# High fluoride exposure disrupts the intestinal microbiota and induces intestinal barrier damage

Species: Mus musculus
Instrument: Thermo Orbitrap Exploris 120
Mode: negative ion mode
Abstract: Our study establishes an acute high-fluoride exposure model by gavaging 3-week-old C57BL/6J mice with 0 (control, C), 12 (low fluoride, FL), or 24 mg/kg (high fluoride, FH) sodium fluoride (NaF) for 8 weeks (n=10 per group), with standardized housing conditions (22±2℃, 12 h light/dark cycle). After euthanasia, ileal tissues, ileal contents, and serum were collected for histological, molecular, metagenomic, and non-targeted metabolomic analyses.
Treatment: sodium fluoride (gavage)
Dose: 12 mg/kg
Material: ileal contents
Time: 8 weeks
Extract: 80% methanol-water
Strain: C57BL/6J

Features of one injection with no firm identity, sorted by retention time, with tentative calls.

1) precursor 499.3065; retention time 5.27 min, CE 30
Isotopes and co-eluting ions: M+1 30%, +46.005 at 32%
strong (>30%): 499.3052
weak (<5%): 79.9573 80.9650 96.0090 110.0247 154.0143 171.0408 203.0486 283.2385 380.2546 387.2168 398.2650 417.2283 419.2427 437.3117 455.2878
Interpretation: No formula scored well. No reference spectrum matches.

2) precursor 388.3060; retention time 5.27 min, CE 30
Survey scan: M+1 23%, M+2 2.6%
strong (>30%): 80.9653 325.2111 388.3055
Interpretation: Composition C21H42NO5-; not identified further. A better scan would help confirm this.

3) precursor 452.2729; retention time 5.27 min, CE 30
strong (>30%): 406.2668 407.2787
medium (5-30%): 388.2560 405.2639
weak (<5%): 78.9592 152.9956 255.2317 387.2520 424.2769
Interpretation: Composition C25H39O7-; not identified further. What was isolated is the M+1 isotope of that ion.

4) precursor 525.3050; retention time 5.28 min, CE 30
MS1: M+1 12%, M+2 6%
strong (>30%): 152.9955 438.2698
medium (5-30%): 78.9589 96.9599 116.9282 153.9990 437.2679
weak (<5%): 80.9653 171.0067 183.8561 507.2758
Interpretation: Best ion formula, uncertain: C28H45O9-. This ion alone may not settle the call. Some main peaks are unassigned, so the spectrum may be mixed.

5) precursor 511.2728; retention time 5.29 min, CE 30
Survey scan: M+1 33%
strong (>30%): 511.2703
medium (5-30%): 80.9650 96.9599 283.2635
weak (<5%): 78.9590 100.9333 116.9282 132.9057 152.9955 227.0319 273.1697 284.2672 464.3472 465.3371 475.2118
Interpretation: Formula candidates: C27H43O7S- (59% of fragment height). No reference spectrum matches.

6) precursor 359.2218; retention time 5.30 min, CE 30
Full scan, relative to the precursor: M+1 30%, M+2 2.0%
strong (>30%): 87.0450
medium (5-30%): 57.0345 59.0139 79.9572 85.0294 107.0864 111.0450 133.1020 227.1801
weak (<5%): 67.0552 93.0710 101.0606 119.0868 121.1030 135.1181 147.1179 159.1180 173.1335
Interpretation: Tentatively the lipid FA 22:6;O2 (C22H32O4, [M-H]-).
Annotated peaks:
- 57.0345 C3H5O-
- 59.0139 C2H3O2-
- 67.0552 C5H7-
- 85.0294 C4H5O2-
- 87.0450 C4H7O2-
- 93.0710 C7H9-
- 101.0606 C5H9O2-
- 107.0864 C8H11-
- 111.0450 C6H7O2-
- 133.1020 C10H13-
- 147.1179 C11H15-
- 173.1335 C13H17- (C9H14O4 lost)
- 227.1801 C17H23- (C5H8O4 lost)

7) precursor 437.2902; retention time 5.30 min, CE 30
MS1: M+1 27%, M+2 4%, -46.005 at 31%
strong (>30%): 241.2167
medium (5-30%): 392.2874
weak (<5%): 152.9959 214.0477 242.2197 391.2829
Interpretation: Composition C25H41O6-; not identified further. Class: Steroids and steroid derivatives. A better scan would help confirm this.
Annotated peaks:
- 241.2167 C15H29O2- (C10H12O4 lost)

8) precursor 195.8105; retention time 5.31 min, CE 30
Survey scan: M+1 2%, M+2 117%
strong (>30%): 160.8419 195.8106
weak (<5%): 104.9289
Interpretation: Reads as inorganic or metal-containing ion. A better scan would help confirm this.

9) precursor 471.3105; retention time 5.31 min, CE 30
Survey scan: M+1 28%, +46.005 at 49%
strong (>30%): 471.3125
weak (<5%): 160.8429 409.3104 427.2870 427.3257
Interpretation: Best ion formula, uncertain: C29H43O5-.

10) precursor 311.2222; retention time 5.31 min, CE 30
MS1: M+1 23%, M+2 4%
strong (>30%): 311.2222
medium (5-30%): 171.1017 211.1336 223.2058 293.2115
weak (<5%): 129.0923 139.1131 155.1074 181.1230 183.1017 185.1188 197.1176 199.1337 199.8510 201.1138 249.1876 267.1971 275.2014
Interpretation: Likely formula C18H32O4 ([M-H]-, ion C18H31O4-).
Annotated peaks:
- 129.0923 C7H13O2- (C11H18O2 lost)
- 139.1131 C9H15O- (C9H16O3 lost)
- 155.1074 C9H15O2- (C9H16O2 lost)
- 171.1017 C9H15O3- (C9H16O lost)
- 181.1230 C11H17O2- (C7H14O2 lost)
- 183.1017 C10H15O3- (C8H16O lost)
- 185.1188 C10H17O3- (C8H14O lost)
- 197.1176 C11H17O3- (C7H14O lost)
- 199.1337 C11H19O3- (C7H12O lost)
- 201.1138 C10H17O4- (C8H14 lost)
- 211.1336 C12H19O3- (C6H12O lost)
- 223.2058 C15H27O- (C3H4O3 lost)
- 275.2014 C18H27O2- (2 H2O lost)
- 293.2115 C18H29O3- (H2O lost)
- 311.2222 C18H31O4- (precursor)
Possible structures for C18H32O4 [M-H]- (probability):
- CCCCCC1OC1CC1OC1CCCCCCCC(=O)O: 0.18
- something else: 0.82

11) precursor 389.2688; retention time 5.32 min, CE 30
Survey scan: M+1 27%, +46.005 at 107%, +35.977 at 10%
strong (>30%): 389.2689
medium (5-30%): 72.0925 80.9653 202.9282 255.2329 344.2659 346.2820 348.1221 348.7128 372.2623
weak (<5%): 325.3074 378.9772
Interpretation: Best ion formula, uncertain: C24H37O4-.

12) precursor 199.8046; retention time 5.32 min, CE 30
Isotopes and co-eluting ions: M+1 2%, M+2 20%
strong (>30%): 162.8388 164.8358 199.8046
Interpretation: Reads as inorganic or metal-containing ion. A better scan would help confirm this.

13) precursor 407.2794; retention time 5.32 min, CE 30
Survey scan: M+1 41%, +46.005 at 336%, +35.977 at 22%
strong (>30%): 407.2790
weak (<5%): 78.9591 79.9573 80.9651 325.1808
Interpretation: Best ion formula, uncertain: C24H39O5-. A better scan would help confirm this.

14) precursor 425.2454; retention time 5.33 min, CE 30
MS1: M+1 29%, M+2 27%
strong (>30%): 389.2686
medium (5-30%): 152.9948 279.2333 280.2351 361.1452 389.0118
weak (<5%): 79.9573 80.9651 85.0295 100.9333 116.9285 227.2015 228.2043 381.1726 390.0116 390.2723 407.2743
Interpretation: Best ion formula, uncertain: C24H38ClO4-.
Annotated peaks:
- 152.9948 C4H6ClO4-
- 279.2333 C18H31O2- (C6H7ClO2 lost)
- 389.2686 C24H37O4- (HCl lost)

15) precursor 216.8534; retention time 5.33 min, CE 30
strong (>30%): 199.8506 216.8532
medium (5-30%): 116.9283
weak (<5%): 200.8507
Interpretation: Reads as inorganic or metal-containing ion.

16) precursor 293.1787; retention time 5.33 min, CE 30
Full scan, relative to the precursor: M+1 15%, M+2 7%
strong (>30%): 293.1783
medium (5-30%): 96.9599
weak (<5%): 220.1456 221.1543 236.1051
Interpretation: Tentatively Myristyl sulfate, CCCCCCCCCCCCCCOS(=O)(=O)O or a related isomer (C14H30O4S, [M-H]-). Class: Organic sulfuric acids and derivatives.
Annotated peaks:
- 96.9599 HO4S- (C14H28 lost)
- 221.1543 C14H21O2- (H8O2S lost)
- 293.1783 C14H29O4S- (precursor)
Possible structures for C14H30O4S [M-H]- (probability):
- Myristyl sulfate, CCCCCCCCCCCCCCOS(=O)(=O)O: 0.51
- sodium-tetradecyl-sulfate, CCCCC(CC)CCC(CC(C)C)OS(=O)(=O)O: 0.11
- something else: 0.38

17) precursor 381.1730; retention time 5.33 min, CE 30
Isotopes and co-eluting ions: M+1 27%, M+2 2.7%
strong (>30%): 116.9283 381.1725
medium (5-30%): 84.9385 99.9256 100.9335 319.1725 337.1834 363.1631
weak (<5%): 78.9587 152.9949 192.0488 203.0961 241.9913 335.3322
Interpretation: Likely chromium adduct ion: CrC18H33O5-.

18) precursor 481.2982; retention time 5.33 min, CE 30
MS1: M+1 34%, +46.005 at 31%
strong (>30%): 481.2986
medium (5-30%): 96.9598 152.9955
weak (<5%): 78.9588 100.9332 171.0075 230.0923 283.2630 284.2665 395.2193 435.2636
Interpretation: Composition C27H45O5S-; not identified further. A better scan would help confirm this.

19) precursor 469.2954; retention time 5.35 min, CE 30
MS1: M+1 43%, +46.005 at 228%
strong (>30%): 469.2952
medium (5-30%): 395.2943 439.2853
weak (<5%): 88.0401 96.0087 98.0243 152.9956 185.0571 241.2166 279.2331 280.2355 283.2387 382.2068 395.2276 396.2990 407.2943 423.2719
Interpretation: Likely formula C29H42O5 ([M-H]-, ion C29H41O5-). A better scan would help confirm this.
Annotated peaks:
- 241.2166 C15H29O2-
- 279.2331 C18H31O2- (C11H10O3 lost)
- 395.2943 C27H39O2- (C2H2O3 lost)
- 407.2943 C28H39O2- (CH2O3 lost)
- 439.2853 C28H39O4- (CH2O lost)
- 469.2952 C29H41O5- (precursor)
Possible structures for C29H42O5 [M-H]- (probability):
- Camphoratin G, C=C(CCC(C)C1CCC2C3=C(C(=O)CC21C)C1(C)CCC(=O)C(C)C1CC3O)C(C)C(=O)O: 0.17
- 19alpha-19-Hydroxy-3,11-dioxo-12-ursen-28-oic acid, CC1CCC2(C(=O)O)CCC3C(=CC(=O)C4C3(C)CCC3C(C)(C)C(=O)CCC34C)C2C1(C)O: 0.03
- something else: 0.80

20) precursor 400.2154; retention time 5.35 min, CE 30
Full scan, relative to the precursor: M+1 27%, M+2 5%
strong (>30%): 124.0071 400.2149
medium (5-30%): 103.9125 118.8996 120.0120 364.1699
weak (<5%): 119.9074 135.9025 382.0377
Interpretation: Best ion formula, uncertain: C20H34NO5S-. Class: Fatty Acyls.
Annotated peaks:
- 120.0120 C3H6NO2S-
- 124.0071 C2H6NO3S-
- 364.1699 C20H28O4S-•
- 400.2149 C20H34NO5S- (precursor)

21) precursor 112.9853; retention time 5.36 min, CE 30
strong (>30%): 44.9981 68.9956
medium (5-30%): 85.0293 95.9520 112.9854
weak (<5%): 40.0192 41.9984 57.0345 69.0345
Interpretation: Composition C2F3O2-; not identified further. Some main peaks are unassigned, so the spectrum may be mixed.

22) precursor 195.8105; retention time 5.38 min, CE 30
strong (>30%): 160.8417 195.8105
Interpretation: Reads as inorganic or metal-containing ion. A better scan would help confirm this.

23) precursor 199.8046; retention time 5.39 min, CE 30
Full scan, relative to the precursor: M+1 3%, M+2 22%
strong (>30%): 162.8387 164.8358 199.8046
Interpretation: Reads as inorganic or metal-containing ion. A better scan would help confirm this.

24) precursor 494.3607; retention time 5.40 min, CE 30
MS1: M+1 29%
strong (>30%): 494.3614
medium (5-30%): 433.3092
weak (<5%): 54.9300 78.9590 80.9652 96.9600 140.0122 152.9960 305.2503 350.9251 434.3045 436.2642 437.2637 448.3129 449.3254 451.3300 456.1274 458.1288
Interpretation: Likely the lipid LPE O-20:0 (C25H54NO6P, [M-H]-).

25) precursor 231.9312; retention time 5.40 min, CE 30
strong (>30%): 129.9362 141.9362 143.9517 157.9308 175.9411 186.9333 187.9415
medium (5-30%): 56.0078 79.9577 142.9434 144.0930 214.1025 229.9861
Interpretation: Reads as inorganic or metal-containing ion.
